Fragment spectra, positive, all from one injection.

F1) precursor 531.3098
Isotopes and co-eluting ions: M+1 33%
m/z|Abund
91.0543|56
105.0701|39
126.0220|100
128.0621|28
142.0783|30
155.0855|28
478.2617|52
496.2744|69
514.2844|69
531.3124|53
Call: C26H47N2O7S+; most likely C26H43NO7S as [M+NH4]+. No structure assigned. This scan alone may not settle the call. Elutes at 419 s. CE 53.
Peak assignments: m/z 91.0543 C7H7+; m/z 105.0701 C8H9+; m/z 126.0220 C2H8NO3S+; m/z 128.0621 C10H8+•; m/z 142.0783 C11H10+•; m/z 155.0855 C12H11+; m/z 478.2617 C26H40NO5S+ loss of 2 H2O + NH3; m/z 496.2744 C26H42NO6S+ loss of H2O + NH3; m/z 514.2844 C26H44NO7S+ loss of NH3; m/z 531.3124 C26H47N2O7S+ (precursor)
Structure candidates for C26H43NO7S [M+NH4]+, most likely first: 7-oxo-taurodeoxycholate, CC(CCC(=O)NCCS(=O)(=O)O)C1CCC2C3C(=O)CC4CC(O)CCC4(C)C3CC(O)C12C 15%; CC(CCC(=O)NCCS(=O)(=O)O)C1CCC2C3C(=O)C(O)C4CC(O)CCC4(C)C3CCC12C (in silico) 8%; none of these 77%

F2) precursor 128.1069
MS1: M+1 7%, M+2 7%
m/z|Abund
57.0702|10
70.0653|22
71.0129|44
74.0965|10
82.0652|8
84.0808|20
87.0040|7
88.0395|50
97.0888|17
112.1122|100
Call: Ion formula C7H14NO+; adduct and structure open. Elutes at 425 s. CE 53.

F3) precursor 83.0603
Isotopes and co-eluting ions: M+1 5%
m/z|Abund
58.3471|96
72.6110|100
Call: Ion formula C4H7N2+; adduct and structure open. This scan alone may not settle the call. Some main peaks are unassigned, so the spectrum may be mixed. Elutes at 415 s. CE 53.

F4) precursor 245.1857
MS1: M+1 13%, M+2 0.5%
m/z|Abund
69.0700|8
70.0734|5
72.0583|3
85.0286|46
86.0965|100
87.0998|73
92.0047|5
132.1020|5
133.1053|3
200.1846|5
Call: [M+H]+ of C12H24N2O3; a weak lead is Leucylleucine, CC(C)CC(N)C(=O)NC(CC(C)C)C(=O)O or something close to it. Likely class: Carboxylic acids and derivatives. Elutes at 425 s. CE 53.
Peak assignments: m/z 69.0700 C5H9+ loss of C7H16N2O3; m/z 85.0286 C4H5O2+ loss of C8H20N2O; m/z 86.0965 C5H12N+ loss of C7H13NO3; m/z 132.1020 C6H14NO2+ loss of C6H11NO
Structure candidates for C12H24N2O3 [M+H]+, most likely first: Leucylleucine, CC(C)CC(N)C(=O)NC(CC(C)C)C(=O)O 53%; H-Leu-Ile-OH, CCC(C)C(NC(=O)C(N)CC(C)C)C(=O)O 5%; H-Ile-Leu-OH, CCC(C)C(N)C(=O)NC(CC(C)C)C(=O)O 4%; Isoleucylisoleucine, CCC(C)C(N)C(=O)NC(C(=O)O)C(C)CC 3%; none of these 35%

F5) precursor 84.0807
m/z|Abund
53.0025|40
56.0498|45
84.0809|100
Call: Ion formula C5H10N+; adduct and structure open. This scan alone may not settle the call. The spectrum may be mixed. Elutes at 422 s. CE 53.
Peak assignments: m/z 56.0498 C3H6N+ loss of C2H4; m/z 84.0809 C5H10N+ (precursor)
Structure candidates for C5H11NO [M+H-H2O]+, most likely first: Isovaleramide, CC(C)CC(N)=O 14%; N-propylacetamide, CCCNC(C)=O 5%; N-Butylformamide, CCCCNC=O 4%; N-propan-2-ylacetamide, CC(=O)NC(C)C 4%; Pentanamide, CCCCC(N)=O 3%; none of these 70%

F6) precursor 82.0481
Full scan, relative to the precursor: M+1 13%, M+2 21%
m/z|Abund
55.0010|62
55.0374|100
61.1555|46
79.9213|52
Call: Ion formula C4H5N2+; adduct and structure open. The selected precursor is its M+1 isotope peak. Elutes at 406 s. CE 53.

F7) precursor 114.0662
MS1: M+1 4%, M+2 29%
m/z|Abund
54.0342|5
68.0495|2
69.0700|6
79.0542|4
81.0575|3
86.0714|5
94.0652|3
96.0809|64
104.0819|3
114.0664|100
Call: Ion formula C4H8N3O+; adduct and structure open. Elutes at 438 s. CE 53.

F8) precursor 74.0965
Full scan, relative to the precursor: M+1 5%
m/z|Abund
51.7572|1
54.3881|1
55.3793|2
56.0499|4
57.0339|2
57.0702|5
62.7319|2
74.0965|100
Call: Ion formula C4H12N+; adduct and structure open. Elutes at 435 s. CE 53.

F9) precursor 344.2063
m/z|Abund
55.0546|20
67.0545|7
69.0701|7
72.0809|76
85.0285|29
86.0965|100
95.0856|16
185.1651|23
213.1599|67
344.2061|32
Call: A weak lead: CAR 10:2;O2, C17H29NO6, [M+H]+. The spectrum may be mixed. Elutes at 428 s. CE 53.
Peak assignments: m/z 55.0546 C4H7+; m/z 67.0545 C5H7+; m/z 69.0701 C5H9+; m/z 72.0809 C4H10N+; m/z 85.0285 C4H5O2+; m/z 86.0965 C5H12N+; m/z 95.0856 C7H11+; m/z 344.2061 C17H30NO6+ (precursor)

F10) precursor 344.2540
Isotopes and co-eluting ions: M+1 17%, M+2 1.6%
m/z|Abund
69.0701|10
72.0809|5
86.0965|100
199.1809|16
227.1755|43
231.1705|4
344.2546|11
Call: [M+H]+ of C17H33N3O4; a weak lead is Leu-Ile-Val, CCC(C)C(NC(=O)C(N)CC(C)C)C(=O)NC(C(=O)O)C(C)C or something close to it. Elutes at 412 s. CE 53.
Peak assignments: m/z 69.0701 C5H9+; m/z 72.0809 C4H10N+; m/z 86.0965 C5H12N+; m/z 199.1809 C11H23N2O+ loss of C6H11NO3; m/z 227.1755 C12H23N2O2+ loss of C5H11NO2; m/z 344.2546 C17H34N3O4+ (precursor)
Structure candidates for C17H33N3O4 [M+H]+, most likely first: Ile-Ile-Val, CCC(C)C(N)C(=O)NC(C(=O)NC(C(=O)O)C(C)C)C(C)CC 18%; Leu-Ile-Val, CCC(C)C(NC(=O)C(N)CC(C)C)C(=O)NC(C(=O)O)C(C)C 7%; Ile-Leu-Val, CCC(C)C(N)C(=O)NC(CC(C)C)C(=O)NC(C(=O)O)C(C)C 7%; Leu-Leu-Val, CC(C)CC(N)C(=O)NC(CC(C)C)C(=O)NC(C(=O)O)C(C)C 5%; none of these 63%

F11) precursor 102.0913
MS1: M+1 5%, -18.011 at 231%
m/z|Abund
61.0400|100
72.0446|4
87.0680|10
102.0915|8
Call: Best ion formula, uncertain: C5H12NO+. Some main peaks are unassigned, so the spectrum may be mixed. Elutes at 412 s. CE 53.

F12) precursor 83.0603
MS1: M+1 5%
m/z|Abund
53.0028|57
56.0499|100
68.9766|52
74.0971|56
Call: C4H7N2+; most likely C4H6N2 as [M+H]+. No structure assigned. Some main peaks are unassigned, so the spectrum may be mixed. Elutes at 415 s. CE 53.

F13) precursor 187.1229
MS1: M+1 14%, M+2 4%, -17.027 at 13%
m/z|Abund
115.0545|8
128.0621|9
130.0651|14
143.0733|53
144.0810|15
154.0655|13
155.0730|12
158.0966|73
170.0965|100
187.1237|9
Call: Tentatively Tetrahydroharman, CC1NCCc2c1[nH]c1ccccc21 (C12H14N2, [M+H]+). Elutes at 432 s. CE 53.
Peak assignments: m/z 115.0545 C9H7+ loss of C3H8N2; m/z 130.0651 C9H8N+ loss of C3H7N; m/z 143.0733 C10H9N+•; m/z 144.0810 C10H10N+ loss of C2H5N; m/z 155.0730 C11H9N+•; m/z 158.0966 C11H12N+ loss of CH3N; m/z 170.0965 C12H12N+ loss of NH3; m/z 187.1237 C12H15N2+ (precursor)
Structure candidates for C12H14N2 [M+H]+, most likely first: Tetrahydroharman, CC1NCCc2c1[nH]c1ccccc21 61%; 1-methyl-2,3,4,5-tetrahydro-1H-pyrido[4,3-b]indole, CC1NCCc2[nH]c3ccccc3c21 6%; none of these 33%

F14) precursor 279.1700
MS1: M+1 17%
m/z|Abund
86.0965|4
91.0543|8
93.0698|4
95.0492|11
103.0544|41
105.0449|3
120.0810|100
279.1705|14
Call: [M+H]+ of C15H22N2O3; a weak lead is 2-[[(2S)-2-amino-3-phenylpropanoyl]amino]hexanoic acid, CCCCC(NC(=O)C(N)Cc1ccccc1)C(=O)O or something close to it. Elutes at 419 s. CE 53.
Peak assignments: m/z 91.0543 C7H7+ loss of C8H16N2O3; m/z 93.0698 C7H9+ loss of C8H14N2O3; m/z 95.0492 C6H7O+ loss of C9H16N2O2; m/z 103.0544 C8H7+ loss of C7H16N2O3; m/z 120.0810 C8H10N+ loss of C7H13NO3; m/z 279.1705 C15H23N2O3+ (precursor)

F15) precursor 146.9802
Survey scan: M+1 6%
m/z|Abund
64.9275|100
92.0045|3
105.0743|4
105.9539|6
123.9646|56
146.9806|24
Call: Reads as inorganic or metal-containing ion. Elutes at 429 s. CE 53.

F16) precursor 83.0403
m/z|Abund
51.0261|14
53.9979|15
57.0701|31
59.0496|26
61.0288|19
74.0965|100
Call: Unknown. The spectrum may be mixed. Elutes at 416 s. CE 53.

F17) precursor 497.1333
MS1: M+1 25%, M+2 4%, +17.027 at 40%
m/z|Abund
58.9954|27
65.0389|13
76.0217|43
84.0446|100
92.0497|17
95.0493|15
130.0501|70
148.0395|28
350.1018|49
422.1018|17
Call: C20H25N4O9S+; most likely C20H24N4O9S as [M+H]+. No structure assigned. Likely class: Carboxylic acids and derivatives. Elutes at 435 s. CE 53.
Peak assignments: m/z 58.9954 C2H3S+; m/z 65.0389 C5H5+; m/z 76.0217 C2H6NS+; m/z 84.0446 C4H6NO+; m/z 92.0497 C6H6N+; m/z 95.0493 C6H7O+; m/z 130.0501 C5H8NO3+; m/z 148.0395 C8H6NO2+; m/z 350.1018 C12H20N3O7S+ loss of C8H5NO2; m/z 422.1018 C18H20N3O7S+ loss of C2H5NO2

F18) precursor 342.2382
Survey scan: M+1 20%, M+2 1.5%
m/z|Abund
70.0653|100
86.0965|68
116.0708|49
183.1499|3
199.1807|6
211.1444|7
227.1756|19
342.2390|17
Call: [M+H]+ of C17H31N3O4; a weak lead is Ile-Ile-Pro, CCC(C)C(N)C(=O)NC(C(=O)N1CCCC1C(=O)O)C(C)CC or something close to it. Elutes at 425 s. CE 53.
Peak assignments: m/z 70.0653 C4H8N+; m/z 86.0965 C5H12N+; m/z 116.0708 C5H10NO2+; m/z 199.1807 C11H23N2O+ loss of C6H9NO3; m/z 211.1444 C11H19N2O2+ loss of C6H13NO2; m/z 227.1756 C12H23N2O2+ loss of C5H9NO2; m/z 342.2390 C17H32N3O4+ (precursor)
Structure candidates for C17H31N3O4 [M+H]+, most likely first: Ile-Ile-Pro, CCC(C)C(N)C(=O)NC(C(=O)N1CCCC1C(=O)O)C(C)CC 25%; Ile-Leu-Pro, CCC(C)C(N)C(=O)NC(CC(C)C)C(=O)N1CCCC1C(=O)O 8%; Leu-Ile-Pro, CCC(C)C(NC(=O)C(N)CC(C)C)C(=O)N1CCCC1C(=O)O 5%; Leu-Leu-Pro, CC(C)CC(N)C(=O)NC(CC(C)C)C(=O)N1CCCC1C(=O)O 5%; none of these 57%

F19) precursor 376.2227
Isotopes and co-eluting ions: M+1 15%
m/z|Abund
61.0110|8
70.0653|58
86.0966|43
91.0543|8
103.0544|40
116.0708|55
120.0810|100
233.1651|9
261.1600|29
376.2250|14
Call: Best ion formula, uncertain: C20H30N3O4+. This spectrum alone may not be enough to confirm it. Elutes at 426 s. CE 53.
Peak assignments: m/z 70.0653 C4H8N+; m/z 86.0966 C5H12N+; m/z 91.0543 C7H7+; m/z 103.0544 C8H7+; m/z 116.0708 C5H10NO2+; m/z 120.0810 C8H10N+; m/z 233.1651 C14H21N2O+ loss of C6H9NO3; m/z 261.1600 C15H21N2O2+ loss of C5H9NO2; m/z 376.2250 C20H30N3O4+ (precursor)

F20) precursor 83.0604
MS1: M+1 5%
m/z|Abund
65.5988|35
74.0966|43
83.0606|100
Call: Ion formula C4H7N2+; adduct and structure open. This scan alone may not settle the call. Elutes at 438 s. CE 53.

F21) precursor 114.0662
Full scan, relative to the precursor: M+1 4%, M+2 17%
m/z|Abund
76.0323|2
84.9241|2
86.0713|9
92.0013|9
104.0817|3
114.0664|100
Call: Ion formula C4H8N3O+; adduct and structure open. This scan alone may not settle the call. Elutes at 415 s. CE 53.

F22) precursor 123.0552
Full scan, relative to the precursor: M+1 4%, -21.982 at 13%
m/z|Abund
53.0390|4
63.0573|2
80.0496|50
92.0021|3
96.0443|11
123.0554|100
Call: Likely Nicotinamide, NC(=O)c1cccnc1 (C6H6N2O, [M+H]+). Elutes at 418 s. CE 53.
Peak assignments: m/z 53.0390 C4H5+ loss of C2H2N2O; m/z 80.0496 C5H6N+ loss of HNCO; m/z 96.0443 C5H6NO+ loss of HCN; m/z 123.0554 C6H7N2O+ (precursor)
Structure candidates for C6H6N2O [M+H]+, most likely first: Nicotinamide, NC(=O)c1cccnc1 89%; Isonicotinamide, NC(=O)c1ccncc1 4%; none of these 7%

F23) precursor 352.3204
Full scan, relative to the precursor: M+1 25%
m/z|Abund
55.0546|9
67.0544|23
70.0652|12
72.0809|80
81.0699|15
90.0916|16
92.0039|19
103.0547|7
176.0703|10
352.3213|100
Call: [M+H]+ of C22H41NO2; a weak lead is 2-(dimethylamino)ethyl (9Z,12Z)-octadeca-9,12-dienoate, CCCCCC=CCC=CCCCCCCCC(=O)OCCN(C)C or something close to it. Elutes at 416 s. CE 53.
Peak assignments: m/z 55.0546 C4H7+; m/z 67.0544 C5H7+; m/z 70.0652 C4H8N+; m/z 72.0809 C4H10N+; m/z 81.0699 C6H9+; m/z 90.0916 C4H12NO+; m/z 103.0547 C8H7+; m/z 352.3213 C22H42NO2+ (precursor)
Structure candidates for C22H41NO2 [M+H]+, most likely first: 2-(dimethylamino)ethyl (9Z,12Z)-octadeca-9,12-dienoate, CCCCCC=CCC=CCCCCCCCC(=O)OCCN(C)C 53%; N-(1-hydroxybutan-2-yl)octadeca-9,12-dienamide, CCCCCC=CCC=CCCCCCCCC(=O)NC(CC)CO 5%; none of these 42%

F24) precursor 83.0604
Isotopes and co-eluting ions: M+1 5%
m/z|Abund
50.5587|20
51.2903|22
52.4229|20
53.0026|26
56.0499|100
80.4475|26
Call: C4H7N2+; most likely C4H6N2 as [M+H]+. No structure assigned. Some main peaks are unassigned, so the spectrum may be mixed. Elutes at 438 s. CE 53.

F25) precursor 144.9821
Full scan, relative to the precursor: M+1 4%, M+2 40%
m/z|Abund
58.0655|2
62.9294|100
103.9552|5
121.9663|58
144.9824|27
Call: Reads as inorganic or metal-containing ion. Elutes at 422 s. CE 53.

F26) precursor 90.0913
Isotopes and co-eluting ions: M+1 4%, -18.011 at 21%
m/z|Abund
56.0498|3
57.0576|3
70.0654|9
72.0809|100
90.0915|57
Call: Likely Dimethylethanolamine, CN(C)CCO (C4H11NO, [M+H]+). Likely class: Organonitrogen compounds. Elutes at 416 s. CE 53.
Peak assignments: m/z 72.0809 C4H10N+ loss of H2O; m/z 90.0915 C4H12NO+ (precursor)
Structure candidates for C4H11NO [M+H]+, most likely first: Dimethylethanolamine, CN(C)CCO 77%; none of these 23%

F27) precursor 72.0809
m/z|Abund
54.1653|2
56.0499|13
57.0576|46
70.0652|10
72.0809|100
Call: Ion formula C4H10N+; adduct and structure open. Elutes at 409 s. CE 53.
Peak assignments: m/z 56.0499 C3H6N+ loss of CH4; m/z 72.0809 C4H10N+ (precursor)

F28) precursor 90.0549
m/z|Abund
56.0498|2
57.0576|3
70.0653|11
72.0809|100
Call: Ion formula C3H8NO2+; adduct and structure open. Some main peaks are unassigned, so the spectrum may be mixed. The spectrum may be mixed. Elutes at 406 s. CE 53.

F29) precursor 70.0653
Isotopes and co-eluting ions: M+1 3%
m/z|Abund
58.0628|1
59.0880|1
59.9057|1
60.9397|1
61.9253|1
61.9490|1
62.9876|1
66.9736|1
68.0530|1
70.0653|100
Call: Best ion formula, uncertain: C4H8N+. This ion alone may not settle the call. Elutes at 432 s. CE 53.

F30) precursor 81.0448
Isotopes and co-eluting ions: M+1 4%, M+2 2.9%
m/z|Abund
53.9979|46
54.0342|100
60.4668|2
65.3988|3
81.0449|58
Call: C4H5N2+; most likely C4H4N2 as [M+H]+. No structure assigned. Elutes at 412 s. CE 53.
Peak assignments: m/z 54.0342 C3H4N+ loss of HCN; m/z 81.0449 C4H5N2+ (precursor)
Structure candidates for C4H4N2 [M+H]+, most likely first: Pyrimidine, c1cncnc1 29%; Pyridazine, c1ccnnc1 7%; Pyrazine, c1cnccn1 7%; none of these 57%

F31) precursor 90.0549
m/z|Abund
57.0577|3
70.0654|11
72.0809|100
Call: Ion formula C3H8NO2+; adduct and structure open. Some main peaks are unassigned, so the spectrum may be mixed. The spectrum may be mixed. Elutes at 432 s. CE 53.

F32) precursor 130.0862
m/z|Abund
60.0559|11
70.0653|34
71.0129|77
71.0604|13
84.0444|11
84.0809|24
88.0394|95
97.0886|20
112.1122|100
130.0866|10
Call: C6H12NO2+; most likely C6H11NO2 as [M+H]+. No structure assigned. The spectrum may be mixed. Elutes at 423 s. CE 53.
Peak assignments: m/z 70.0653 C4H8N+ loss of C2H4O2; m/z 71.0129 C3H3O2+ loss of C3H9N; m/z 84.0444 C4H6NO+ loss of C2H6O; m/z 84.0809 C5H10N+ loss of CH2O2; m/z 88.0394 C3H6NO2+ loss of C3H6; m/z 130.0866 C6H12NO2+ (precursor)
Structure candidates for C6H11NO2 [M+H]+, most likely first: 2-imino-4-methylpentanoic acid, CC(C)CC(=N)C(=O)O 4%; 3-oxo-N-propan-2-ylpropanamide, CC(C)NC(=O)CC=O 4%; 3-(propylamino)prop-2-enoic acid, CCCNC=CC(=O)O 4%; none of these 88%

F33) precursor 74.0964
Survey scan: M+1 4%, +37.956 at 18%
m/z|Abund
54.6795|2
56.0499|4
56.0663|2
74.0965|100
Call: Ion formula C4H12N+; adduct and structure open. This scan alone may not settle the call. Elutes at 413 s. CE 53.

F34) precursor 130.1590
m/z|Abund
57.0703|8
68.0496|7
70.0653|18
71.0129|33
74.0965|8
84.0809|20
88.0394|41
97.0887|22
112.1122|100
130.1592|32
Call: Ion formula C8H20N+; adduct and structure open. Some main peaks are unassigned, so the spectrum may be mixed. The spectrum may be mixed. Elutes at 428 s. CE 53.

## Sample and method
Species: Mus musculus
Mass spectrometer: Thermo Q Exactive Orbitrap
Sample metadata: material: duodenum intestinal content; treatment: vehicle (saline); time: 4 h after injection; sample source: Intestinal content; treatment group: Vehicle; chromatography: HILIC; Merck SeQuant ZIC-HILIC (150 x 2.1 mm, 5 µm)
Project: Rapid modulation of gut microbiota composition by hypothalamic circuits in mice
